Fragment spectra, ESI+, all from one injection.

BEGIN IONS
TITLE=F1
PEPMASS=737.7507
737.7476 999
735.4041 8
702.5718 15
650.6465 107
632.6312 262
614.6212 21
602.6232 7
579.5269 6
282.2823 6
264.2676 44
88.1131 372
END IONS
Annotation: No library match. Candidate ion formulas, none certain: C47H97N2O3+ (score 0.38, explains 51%). Low-mass fragments fit 88.1131 C5H14N+. Retention 533 s.

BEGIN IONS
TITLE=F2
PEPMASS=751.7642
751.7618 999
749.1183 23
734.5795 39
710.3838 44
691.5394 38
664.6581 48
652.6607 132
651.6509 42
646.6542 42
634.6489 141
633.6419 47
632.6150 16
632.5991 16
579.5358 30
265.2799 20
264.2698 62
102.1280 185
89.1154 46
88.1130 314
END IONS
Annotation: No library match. Candidate ion formulas, none certain: C48H99N2O3+ (score 0.35, explains 60%). Low-mass fragments fit 102.1280 C6H16N+, 88.1130 C5H14N+. Retention 536 s.

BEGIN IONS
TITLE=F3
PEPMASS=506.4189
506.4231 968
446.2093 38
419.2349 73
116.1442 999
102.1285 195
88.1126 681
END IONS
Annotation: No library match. Candidate ion formulas, none certain: C31H56NO4+ (score 0.61, explains 83%). Assuming C31H56NO4+: fragment formulas: 116.1442 C7H18N+, 102.1285 C6H16N+, 88.1126 C5H14N+. Retention 537 s.

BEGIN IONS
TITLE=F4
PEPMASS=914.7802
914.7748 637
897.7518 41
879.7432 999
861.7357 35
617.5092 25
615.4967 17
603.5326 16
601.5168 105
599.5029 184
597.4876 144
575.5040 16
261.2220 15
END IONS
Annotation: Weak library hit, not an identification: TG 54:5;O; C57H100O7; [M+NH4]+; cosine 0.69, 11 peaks. No formula scored well. Losses from the precursor: H2O + NH3 to 879.7432. Retention 542 s.

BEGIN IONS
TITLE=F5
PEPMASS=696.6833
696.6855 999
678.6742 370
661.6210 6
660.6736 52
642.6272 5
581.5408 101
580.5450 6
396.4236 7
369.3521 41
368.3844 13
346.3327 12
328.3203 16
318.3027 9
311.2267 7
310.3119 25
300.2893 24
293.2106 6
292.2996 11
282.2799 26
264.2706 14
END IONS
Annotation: Tentatively the lipid Cer 44:0;O3 (C44H89NO4, [M+H]+). Retention 543 s.
Fragment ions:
- 282.2799 = C18H36NO+
- 300.2893 = C18H38NO2+
- 310.3119 = C20H40NO+
- 328.3203 = C20H42NO2+
- 369.3521 = C27H45+
- 678.6742 = C44H88NO3+ (H2O lost)
- 696.6855 = precursor

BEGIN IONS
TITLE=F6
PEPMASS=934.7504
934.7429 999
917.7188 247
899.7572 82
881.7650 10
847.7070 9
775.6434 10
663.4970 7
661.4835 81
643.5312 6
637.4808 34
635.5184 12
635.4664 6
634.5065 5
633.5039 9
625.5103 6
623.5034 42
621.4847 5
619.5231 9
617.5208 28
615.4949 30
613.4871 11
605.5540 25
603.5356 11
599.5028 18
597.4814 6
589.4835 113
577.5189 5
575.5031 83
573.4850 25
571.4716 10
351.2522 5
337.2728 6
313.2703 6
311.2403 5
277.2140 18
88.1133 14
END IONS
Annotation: Best ion formula, uncertain: C57H101NNaO7+. Another ion of the same compound would help confirm this. Retention 544 s.
Fragment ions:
- 277.2140 = C16H30NaO2+
- 613.4871 = C39H65O5+
- 615.4949 = C37H68NaO5+
- 661.4835 = C41H66NaO5+
- 917.7188 = C57H98NaO7+ (NH3 lost)
- 934.7429 = precursor

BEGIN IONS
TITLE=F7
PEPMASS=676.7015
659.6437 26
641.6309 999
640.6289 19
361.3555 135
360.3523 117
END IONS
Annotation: Likely inorganic or metal-containing ion. Retention 548 s.

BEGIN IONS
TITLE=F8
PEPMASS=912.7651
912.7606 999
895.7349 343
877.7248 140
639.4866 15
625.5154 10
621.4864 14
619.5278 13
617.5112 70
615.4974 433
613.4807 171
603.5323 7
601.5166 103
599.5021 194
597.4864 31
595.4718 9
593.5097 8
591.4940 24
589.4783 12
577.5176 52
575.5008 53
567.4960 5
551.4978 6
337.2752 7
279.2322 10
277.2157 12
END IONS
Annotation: Best ion formula, uncertain: C57H102NO7+. Retention 549 s.
Fragment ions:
- 575.5008 = C37H67O4+
- 577.5176 = C37H69O4+
- 597.4864 = C39H65O4+
- 599.5021 = C39H67O4+
- 601.5166 = C39H69O4+
- 613.4807 = C39H65O5+
- 615.4974 = C39H67O5+
- 617.5112 = C39H69O5+
- 877.7248 = C57H97O6+ (H2O + NH3 lost)
- 895.7349 = C57H99O7+ (NH3 lost)
- 912.7606 = precursor

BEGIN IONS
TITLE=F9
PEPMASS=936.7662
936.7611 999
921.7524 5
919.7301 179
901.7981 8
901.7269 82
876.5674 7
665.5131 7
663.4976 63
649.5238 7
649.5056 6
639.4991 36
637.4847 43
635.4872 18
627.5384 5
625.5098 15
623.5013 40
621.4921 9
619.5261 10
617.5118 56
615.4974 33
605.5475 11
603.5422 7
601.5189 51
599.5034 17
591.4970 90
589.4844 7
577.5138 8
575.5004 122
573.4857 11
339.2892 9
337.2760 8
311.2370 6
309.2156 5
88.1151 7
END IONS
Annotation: Best ion formula, uncertain: C59H102NO7+. Retention 555 s.
Fragment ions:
- 337.2760 = C21H37O3+
- 339.2892 = C21H39O3+
- 573.4857 = C37H65O4+
- 591.4970 = C37H67O5+
- 599.5034 = C39H67O4+
- 601.5189 = C39H69O4+
- 605.5475 = C39H73O4+
- 615.4974 = C39H67O5+
- 617.5118 = C39H69O5+
- 621.4921 = C41H65O4+
- 623.5013 = C41H67O4+
- 635.4872 = C38H67O7+
- 637.4847 = C41H65O5+
- 639.4991 = C41H67O5+
- 649.5238 = C43H69O4+
- 663.4976 = C43H67O5+
- 665.5131 = C43H69O5+
- 901.7269 = C59H97O6+ (H2O + NH3 lost)
- 936.7611 = precursor

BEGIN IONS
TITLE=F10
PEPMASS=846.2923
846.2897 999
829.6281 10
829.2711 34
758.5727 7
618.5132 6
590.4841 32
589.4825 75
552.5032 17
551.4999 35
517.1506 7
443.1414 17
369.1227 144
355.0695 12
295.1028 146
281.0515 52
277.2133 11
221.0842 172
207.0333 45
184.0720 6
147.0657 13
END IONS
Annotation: Likely siloxane background ion. Retention 564 s.

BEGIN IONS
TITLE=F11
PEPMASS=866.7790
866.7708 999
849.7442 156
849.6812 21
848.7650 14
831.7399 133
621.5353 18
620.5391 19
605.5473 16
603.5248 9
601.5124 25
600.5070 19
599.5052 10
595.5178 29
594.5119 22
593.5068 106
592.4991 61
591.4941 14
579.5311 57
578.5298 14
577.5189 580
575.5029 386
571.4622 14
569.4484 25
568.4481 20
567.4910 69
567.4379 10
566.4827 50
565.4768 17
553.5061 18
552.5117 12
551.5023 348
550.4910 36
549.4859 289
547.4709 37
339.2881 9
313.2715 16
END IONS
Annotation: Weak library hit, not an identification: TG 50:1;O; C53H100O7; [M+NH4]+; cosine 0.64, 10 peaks. No formula scored well. Losses from the precursor: H2O + NH3 to 831.7399. Retention 566 s.

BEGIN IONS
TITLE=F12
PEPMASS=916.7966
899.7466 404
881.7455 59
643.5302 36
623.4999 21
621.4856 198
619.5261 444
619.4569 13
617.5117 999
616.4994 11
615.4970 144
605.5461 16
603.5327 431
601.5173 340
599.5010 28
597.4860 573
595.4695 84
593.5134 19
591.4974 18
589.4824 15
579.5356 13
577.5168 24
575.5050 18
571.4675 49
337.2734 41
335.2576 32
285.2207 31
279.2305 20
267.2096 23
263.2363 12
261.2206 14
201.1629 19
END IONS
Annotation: Ion C57H106NO7+, likely [M+NH4]+ of C57H102O7; structure open. Likely class: Glycerolipids. Retention 574 s.
Fragment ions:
- 337.2734 = C21H37O3+
- 601.5173 = C39H69O4+
- 603.5327 = C39H71O4+
- 615.4970 = C39H67O5+
- 617.5117 = C39H69O5+

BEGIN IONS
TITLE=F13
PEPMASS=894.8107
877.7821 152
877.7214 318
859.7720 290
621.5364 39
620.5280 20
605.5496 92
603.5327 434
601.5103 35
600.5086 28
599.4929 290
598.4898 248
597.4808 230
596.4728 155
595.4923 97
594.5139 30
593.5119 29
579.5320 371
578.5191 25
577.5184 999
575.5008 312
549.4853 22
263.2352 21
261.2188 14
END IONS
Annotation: Composition C55H108NO7+; not identified further. This scan alone may not settle the call. Retention 578 s.

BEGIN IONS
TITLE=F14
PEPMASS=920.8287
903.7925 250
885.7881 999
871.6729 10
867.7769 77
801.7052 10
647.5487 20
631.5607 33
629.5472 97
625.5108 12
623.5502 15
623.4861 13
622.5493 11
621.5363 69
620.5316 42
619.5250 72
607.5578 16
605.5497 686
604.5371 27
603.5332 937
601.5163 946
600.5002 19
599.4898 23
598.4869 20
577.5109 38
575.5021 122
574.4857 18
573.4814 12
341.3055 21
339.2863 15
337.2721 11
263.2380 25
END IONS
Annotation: Best ion formula, uncertain: C57H110NO7+. Retention 580 s.
Fragment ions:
- 575.5021 = C37H67O4+
- 603.5332 = C39H71O4+
- 605.5497 = C39H73O4+
- 867.7769 = C57H103O5+ (2 H2O + NH3 lost)
- 885.7881 = C57H105O6+ (H2O + NH3 lost)

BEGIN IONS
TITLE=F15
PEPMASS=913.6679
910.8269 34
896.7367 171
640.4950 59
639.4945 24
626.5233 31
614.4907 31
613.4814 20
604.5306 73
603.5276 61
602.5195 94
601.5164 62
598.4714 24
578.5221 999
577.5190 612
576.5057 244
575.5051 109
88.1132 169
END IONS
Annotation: Best ion formula, uncertain: C57H94KO6+. Retention 590 s.
Fragment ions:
- 575.5051 = C37H67O4+
- 576.5057 = C39H69K+•
- 577.5190 = C37H69O4+
- 578.5221 = C39H71K+•
- 601.5164 = C39H69O4+
- 603.5276 = C41H72K+

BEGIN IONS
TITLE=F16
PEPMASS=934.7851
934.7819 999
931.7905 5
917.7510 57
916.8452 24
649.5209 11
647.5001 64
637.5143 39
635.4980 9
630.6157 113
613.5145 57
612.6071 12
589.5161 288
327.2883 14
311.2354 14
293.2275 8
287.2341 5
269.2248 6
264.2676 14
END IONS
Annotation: Best ion formula, uncertain: C60H104NO6+. This scan alone may not settle the call. Retention 614 s.

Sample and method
Sample origin: Rattus norvegicus
This injection: method: RP LC-QTOF; treatment: untrained control; sex: Male; strain: low capacity runner (LCR); material: plasma; time: 126 week of age
Project: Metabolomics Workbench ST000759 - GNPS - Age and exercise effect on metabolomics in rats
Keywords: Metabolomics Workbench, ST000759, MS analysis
